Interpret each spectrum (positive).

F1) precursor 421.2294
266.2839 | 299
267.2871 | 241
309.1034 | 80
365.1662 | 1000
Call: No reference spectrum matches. Tentative formulas, best first: C28H34ClO+, score 0.11. Neutral losses: C4H8 to 365.1662. Retention 20.2 min.

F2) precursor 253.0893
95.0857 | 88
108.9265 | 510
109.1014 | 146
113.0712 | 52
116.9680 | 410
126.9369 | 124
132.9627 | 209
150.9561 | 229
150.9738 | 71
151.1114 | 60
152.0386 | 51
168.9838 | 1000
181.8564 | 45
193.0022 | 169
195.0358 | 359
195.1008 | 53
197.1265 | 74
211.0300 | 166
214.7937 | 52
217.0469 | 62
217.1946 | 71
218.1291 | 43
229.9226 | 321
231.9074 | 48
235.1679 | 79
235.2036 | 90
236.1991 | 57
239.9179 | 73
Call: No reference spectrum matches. No formula scored well. Fragments with one fitting formula: 113.0712 C5H9N2O+, 109.1014 C8H13+, 95.0857 C7H11+. Retention 20.9 min.

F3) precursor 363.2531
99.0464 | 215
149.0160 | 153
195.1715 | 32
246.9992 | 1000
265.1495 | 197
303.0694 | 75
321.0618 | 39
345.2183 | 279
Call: Best ion formula, uncertain: C22H35O4+. A better scan would help confirm this. Much of the strong signal is not assigned to this ion. Retention 23.2 min.

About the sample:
Organism: Homo sapiens
Acquired on: LTQ Orbitrap Velos
Time: 48 h
Material: cultured lung cells, lipid extract
Extract: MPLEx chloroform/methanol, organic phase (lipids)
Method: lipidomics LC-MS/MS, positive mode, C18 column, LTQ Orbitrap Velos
Strain: Calu-3
Treatment: pandemic H1N1 influenza virus (Cal04)
Project: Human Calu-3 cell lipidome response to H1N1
